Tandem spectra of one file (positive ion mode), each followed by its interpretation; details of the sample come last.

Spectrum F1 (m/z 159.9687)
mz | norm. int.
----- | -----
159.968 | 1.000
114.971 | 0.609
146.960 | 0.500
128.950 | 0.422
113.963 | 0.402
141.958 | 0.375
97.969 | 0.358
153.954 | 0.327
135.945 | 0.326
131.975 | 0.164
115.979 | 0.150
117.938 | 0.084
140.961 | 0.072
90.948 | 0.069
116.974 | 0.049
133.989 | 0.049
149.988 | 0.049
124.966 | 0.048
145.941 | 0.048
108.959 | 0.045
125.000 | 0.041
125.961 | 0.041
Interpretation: Reads as inorganic or metal-containing ion. Eluted at 14.8 min.

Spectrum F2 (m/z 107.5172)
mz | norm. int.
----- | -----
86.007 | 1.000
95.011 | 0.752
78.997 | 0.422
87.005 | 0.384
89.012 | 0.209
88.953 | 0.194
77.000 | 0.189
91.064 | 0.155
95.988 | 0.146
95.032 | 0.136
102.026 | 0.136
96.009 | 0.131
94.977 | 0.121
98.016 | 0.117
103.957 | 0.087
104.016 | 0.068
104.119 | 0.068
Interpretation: No confident match or formula. Eluted at 14.8 min.

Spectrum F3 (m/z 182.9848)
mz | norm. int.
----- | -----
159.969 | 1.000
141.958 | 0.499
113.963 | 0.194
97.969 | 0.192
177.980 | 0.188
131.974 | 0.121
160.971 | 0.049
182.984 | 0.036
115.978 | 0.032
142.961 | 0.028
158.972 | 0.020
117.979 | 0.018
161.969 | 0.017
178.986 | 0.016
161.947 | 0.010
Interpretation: Reads as inorganic or metal-containing ion. Eluted at 14.9 min.

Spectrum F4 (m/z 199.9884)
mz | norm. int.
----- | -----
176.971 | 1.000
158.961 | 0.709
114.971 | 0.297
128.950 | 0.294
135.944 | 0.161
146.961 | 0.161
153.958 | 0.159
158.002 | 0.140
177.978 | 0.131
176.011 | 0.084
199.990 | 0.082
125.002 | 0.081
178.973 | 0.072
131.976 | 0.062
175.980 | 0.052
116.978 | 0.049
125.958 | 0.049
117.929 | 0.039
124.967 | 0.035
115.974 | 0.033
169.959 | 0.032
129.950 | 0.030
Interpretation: Reads as inorganic or metal-containing ion. Eluted at 14.9 min.

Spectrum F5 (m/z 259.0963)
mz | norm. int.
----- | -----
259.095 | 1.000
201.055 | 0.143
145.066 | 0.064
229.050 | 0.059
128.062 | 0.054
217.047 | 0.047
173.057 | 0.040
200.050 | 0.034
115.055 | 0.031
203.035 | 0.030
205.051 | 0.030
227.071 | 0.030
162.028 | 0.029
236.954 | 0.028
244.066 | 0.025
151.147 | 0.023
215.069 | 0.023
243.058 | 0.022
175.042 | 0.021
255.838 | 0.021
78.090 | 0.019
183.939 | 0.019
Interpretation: The ion is C15H15O4+. Eluted at 15.0 min.

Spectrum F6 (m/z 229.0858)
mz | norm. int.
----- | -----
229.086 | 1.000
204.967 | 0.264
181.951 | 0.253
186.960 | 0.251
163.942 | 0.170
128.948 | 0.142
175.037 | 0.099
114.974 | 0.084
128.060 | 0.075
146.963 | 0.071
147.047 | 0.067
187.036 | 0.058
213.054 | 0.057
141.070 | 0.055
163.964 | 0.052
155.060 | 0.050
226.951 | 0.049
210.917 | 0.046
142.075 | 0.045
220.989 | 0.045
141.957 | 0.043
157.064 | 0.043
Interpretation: The ion is C14H13O3+. This scan alone may not settle the call. Some main peaks are unassigned, so the spectrum may be mixed. Eluted at 15.0 min.

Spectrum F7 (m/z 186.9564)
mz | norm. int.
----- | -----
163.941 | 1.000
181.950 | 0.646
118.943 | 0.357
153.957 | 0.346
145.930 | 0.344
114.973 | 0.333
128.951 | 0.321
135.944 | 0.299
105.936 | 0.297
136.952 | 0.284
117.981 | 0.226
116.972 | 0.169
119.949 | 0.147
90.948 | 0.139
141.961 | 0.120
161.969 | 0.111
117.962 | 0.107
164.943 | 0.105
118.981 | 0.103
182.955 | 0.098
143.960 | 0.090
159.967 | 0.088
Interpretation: Reads as inorganic or metal-containing ion. Eluted at 15.0 min.

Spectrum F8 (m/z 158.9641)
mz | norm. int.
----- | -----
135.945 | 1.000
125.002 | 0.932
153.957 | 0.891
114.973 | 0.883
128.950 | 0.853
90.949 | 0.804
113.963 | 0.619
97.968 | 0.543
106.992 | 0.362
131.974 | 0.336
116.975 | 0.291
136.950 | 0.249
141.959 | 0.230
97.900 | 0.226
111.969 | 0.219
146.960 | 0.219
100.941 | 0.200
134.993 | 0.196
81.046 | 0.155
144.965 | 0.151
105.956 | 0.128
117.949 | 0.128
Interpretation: Reads as inorganic or metal-containing ion. This scan alone may not settle the call. Eluted at 15.0 min.

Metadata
Source: Citrus sinensis
MS platform: maXis 4G
Study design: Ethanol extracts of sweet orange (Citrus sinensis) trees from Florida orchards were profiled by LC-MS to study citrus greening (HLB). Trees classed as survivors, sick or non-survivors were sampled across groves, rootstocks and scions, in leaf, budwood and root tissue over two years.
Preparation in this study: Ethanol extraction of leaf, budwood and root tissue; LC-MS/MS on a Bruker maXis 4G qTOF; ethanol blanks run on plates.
Disease rating: 1
Setting: orchard grove
Strain: Hamlin scion
Extract: ethanol
Health: Survivor
Genotype: rootstock Swingle
Material: Leaf
Dataset: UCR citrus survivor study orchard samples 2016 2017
